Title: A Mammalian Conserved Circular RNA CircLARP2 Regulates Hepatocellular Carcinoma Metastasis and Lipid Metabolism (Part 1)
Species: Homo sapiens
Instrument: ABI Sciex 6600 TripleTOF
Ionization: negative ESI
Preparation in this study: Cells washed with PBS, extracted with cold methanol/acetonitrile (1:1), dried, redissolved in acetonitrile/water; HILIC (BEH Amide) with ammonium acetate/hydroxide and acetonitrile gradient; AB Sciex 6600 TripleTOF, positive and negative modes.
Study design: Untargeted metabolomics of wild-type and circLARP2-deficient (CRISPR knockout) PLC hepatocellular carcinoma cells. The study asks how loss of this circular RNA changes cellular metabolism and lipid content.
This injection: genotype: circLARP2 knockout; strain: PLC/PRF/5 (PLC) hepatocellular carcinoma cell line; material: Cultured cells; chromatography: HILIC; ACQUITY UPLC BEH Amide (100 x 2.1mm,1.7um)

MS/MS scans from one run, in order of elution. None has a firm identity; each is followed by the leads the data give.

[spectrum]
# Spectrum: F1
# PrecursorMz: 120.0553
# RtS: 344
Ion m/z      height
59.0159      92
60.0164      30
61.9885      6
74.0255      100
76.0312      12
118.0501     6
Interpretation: Low-mass fragments fit 74.0255 C2H4NO2-. Commonly read as 74.0255 (glycinate), though other structures fit. The spectrum may be mixed.

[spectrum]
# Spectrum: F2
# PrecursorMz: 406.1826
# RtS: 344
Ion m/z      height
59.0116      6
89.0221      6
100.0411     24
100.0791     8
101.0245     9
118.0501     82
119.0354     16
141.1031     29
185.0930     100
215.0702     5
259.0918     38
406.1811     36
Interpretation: Ion C16H28N3O9-, likely [M-H]- of C16H29N3O9; structure open.
Fragment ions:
100.0411 = C4H6NO2-
101.0245 = C4H5O3-
118.0501 = C4H8NO3-
119.0354 = C4H7O4-
141.1031 = C7H13N2O-
185.0930 = C8H13N2O3-
215.0702 = C13H11O3- (loss of C3H17N3O6)
259.0918 = C10H15N2O6- (loss of C6H13NO3)
406.1811 = C16H28N3O9- precursor

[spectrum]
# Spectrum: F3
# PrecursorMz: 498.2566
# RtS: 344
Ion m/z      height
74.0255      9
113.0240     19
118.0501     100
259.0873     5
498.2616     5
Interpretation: Low-mass fragments fit 118.0501 C4H8NO3-, 74.0255 C2H4NO2-.

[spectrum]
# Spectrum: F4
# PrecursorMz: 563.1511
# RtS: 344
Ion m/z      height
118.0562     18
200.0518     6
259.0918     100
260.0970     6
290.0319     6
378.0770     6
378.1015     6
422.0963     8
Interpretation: Candidate ion formulas, none certain: C18H32N2O16P- (score 0.08, explains 96%).

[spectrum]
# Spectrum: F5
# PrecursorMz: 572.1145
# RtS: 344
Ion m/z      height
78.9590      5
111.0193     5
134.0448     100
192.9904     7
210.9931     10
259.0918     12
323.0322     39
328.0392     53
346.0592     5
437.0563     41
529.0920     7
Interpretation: Candidate ion formulas, none certain: C18H27N3O16P- (score 0.29, explains 92%).

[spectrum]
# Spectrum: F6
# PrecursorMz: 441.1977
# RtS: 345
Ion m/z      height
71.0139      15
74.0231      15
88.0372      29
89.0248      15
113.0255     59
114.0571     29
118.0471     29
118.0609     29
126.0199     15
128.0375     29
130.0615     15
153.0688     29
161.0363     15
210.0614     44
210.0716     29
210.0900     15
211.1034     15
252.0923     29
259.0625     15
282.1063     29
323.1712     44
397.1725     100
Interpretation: Low-mass fragments fit 126.0199 C5H4NO3-, 114.0571 C5H8NO2-, 113.0255 C5H5O3-, 89.0248 C3H5O3-, 71.0139 C3H3O2-. Commonly read as 113.0255 (hexuronic acid or hexose fragment), though other structures fit.

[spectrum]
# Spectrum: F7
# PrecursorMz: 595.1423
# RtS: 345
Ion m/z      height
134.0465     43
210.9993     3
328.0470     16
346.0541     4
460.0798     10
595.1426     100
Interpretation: Tentatively Nc1ncnc2c1ncn2C1OC(COP(=O)(O)OC2C(CO)OC(n3cnc4c(N)ncnc43)C2O)C(O)C1O or a related isomer (C20H25N10O10P, [M-H]-). Likely class: Purine nucleotides.
Candidates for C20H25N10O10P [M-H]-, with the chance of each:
Nc1ncnc2c1ncn2C1OC(COP(=O)(O)OC2C(CO)OC(n3cnc4c(N)ncnc43)C2O)C(O)C1O 41%
Nc1ncnc2c1ncn2C1OC(COP(=O)(O)OCC2OC(n3cnc4c(N)ncnc43)C(O)C2O)C(O)C1O 9%
Nc1ncnc2c1ncn2C1OC(COP(=O)(O)OC2C(O)C(CO)OC2n2cnc3c(N)ncnc32)C(O)C1O 8%
COC1OC(n2cnc3c(N)ncnc32)C(O)C1OP(=O)(O)OCC1OC(n2cnc3c(N)ncnc32)C(O)C1O 6%
none of these 36%

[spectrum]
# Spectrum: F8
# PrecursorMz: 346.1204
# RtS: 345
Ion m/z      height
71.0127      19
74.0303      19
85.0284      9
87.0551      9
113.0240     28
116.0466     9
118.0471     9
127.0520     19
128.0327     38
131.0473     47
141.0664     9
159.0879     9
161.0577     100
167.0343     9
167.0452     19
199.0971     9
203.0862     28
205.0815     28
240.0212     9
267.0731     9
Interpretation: Best ion formula, uncertain: C20H16N3O3-. Much of the strong signal is not assigned to this ion.

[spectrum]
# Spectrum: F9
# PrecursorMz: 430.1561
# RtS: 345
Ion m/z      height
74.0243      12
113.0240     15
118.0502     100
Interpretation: Best ion formula, uncertain: C15H28NO13-.
Fragment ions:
74.0243 = C2H4NO2-
113.0240 = C5H5O3-
118.0502 = C4H8NO3-

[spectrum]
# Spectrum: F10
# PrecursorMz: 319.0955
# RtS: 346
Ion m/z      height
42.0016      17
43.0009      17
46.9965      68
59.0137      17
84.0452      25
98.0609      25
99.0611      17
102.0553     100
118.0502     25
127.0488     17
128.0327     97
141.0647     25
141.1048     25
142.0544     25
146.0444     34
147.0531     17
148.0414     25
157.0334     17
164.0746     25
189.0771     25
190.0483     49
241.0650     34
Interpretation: Low-mass fragments fit 118.0502 C4H8NO3-, 102.0553 C4H8NO2-, 59.0137 C2H3O2-.

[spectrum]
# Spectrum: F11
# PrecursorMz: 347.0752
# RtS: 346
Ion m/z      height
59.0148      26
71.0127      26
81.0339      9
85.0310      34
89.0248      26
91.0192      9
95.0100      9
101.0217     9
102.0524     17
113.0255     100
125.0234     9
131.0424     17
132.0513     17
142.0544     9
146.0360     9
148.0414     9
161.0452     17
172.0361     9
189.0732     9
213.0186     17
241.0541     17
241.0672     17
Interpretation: Ion C11H20ClO10-, likely [M+Cl]- of C11H20O10; structure open. This ion alone may not settle the call.
Fragment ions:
59.0148 = C2H3O2-
71.0127 = C3H3O2-
81.0339 = C5H5O-
89.0248 = C3H5O3-
113.0255 = C5H5O3-
125.0234 = C6H5O3-
161.0452 = C6H9O5- (loss of C5H11ClO5)
213.0186 = C6H10ClO6- (loss of C5H10O4)

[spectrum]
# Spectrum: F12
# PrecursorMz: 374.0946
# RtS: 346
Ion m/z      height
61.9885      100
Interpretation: No annotation.

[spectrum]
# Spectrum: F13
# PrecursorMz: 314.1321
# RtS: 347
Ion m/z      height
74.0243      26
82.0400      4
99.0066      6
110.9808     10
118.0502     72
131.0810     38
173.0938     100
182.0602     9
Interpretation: Low-mass fragments fit 118.0502 C4H8NO3-, 74.0243 C2H4NO2-. Commonly read as 74.0243 (glycinate), though other structures fit.

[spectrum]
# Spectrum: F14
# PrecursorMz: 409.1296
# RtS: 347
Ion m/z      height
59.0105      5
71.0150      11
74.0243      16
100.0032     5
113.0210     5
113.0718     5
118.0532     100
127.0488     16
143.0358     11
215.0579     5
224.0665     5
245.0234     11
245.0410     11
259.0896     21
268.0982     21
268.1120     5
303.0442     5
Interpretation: Low-mass fragments fit 113.0718 C5H9N2O-, 100.0032 C3H2NO3-, 74.0243 C2H4NO2-, 71.0150 C3H3O2-. Commonly read as 74.0243 (glycinate), though other structures fit.

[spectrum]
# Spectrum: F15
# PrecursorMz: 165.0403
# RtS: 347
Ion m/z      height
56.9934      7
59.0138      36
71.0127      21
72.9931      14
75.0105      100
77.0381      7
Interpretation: Composition C5H9O6-; not identified further. A better scan would help confirm this. Much of the strong signal is not assigned to this ion.

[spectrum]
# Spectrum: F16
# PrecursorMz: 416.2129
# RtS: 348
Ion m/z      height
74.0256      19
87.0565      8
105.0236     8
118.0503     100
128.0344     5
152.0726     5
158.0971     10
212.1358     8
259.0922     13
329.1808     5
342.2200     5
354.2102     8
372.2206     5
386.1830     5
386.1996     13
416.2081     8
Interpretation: Candidate ion formulas, none certain: C21H30N5O2S- (score 0.15, explains 90%). Precursor loses CH2O to 386.1996. Low-mass fragments fit 152.0726 C8H10NO2-, 118.0503 C4H8NO3-, 87.0565 C3H7N2O-, 74.0256 C2H4NO2-. Commonly read as 74.0256 (glycinate), though other structures fit.

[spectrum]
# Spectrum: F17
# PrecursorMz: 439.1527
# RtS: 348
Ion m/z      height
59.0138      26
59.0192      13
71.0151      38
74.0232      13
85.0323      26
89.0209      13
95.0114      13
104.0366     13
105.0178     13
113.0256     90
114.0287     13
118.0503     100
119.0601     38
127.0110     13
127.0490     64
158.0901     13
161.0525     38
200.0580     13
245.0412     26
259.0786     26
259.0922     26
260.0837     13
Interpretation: Low-mass fragments fit 118.0503 C4H8NO3-, 113.0256 C5H5O3-, 71.0151 C3H3O2-, 59.0138 C2H3O2-. Commonly read as 113.0256 (hexuronic acid or hexose fragment), though other structures fit.

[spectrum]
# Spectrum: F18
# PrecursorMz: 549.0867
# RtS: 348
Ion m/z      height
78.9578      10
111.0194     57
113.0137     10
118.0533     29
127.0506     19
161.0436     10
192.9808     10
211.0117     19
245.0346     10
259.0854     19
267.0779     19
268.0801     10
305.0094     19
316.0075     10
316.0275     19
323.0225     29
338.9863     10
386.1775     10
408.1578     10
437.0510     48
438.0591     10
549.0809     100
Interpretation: Candidate ion formulas, none certain: C18H22N4O14P- (score 0.40, explains 92%).

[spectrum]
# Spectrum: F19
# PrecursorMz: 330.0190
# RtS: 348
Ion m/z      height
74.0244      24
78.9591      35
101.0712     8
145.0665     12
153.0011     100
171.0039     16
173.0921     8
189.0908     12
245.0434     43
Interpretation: Low-mass fragments fit 101.0712 C4H9N2O-, 74.0244 C2H4NO2-. Commonly read as 74.0244 (glycinate), though other structures fit.

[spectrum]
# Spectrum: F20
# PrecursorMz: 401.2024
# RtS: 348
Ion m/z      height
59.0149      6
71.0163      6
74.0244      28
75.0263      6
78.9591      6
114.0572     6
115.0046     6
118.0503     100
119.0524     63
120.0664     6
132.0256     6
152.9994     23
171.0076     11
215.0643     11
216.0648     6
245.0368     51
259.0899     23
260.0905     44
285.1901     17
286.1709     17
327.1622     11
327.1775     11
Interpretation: Best ion formula, uncertain: C17H29N4O7-. This ion alone may not settle the call.
Fragment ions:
59.0149 = C2H3O2-
74.0244 = C2H4NO2-
114.0572 = C5H8NO2-
115.0046 = C4H3O4-
118.0503 = C4H8NO3-
120.0664 = C4H10NO3-

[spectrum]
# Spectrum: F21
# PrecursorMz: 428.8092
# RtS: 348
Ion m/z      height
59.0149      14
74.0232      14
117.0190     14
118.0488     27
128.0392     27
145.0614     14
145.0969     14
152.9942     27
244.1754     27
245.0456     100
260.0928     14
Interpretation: Low-mass fragments fit 145.0969 C6H13N2O2-, 59.0149 C2H3O2-.

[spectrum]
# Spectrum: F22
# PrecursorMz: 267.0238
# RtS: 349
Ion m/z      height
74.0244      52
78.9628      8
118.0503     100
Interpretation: Best ion formula, uncertain: C6H13NaO8P-. This ion alone may not settle the call. Much of the strong signal is not assigned to this ion.
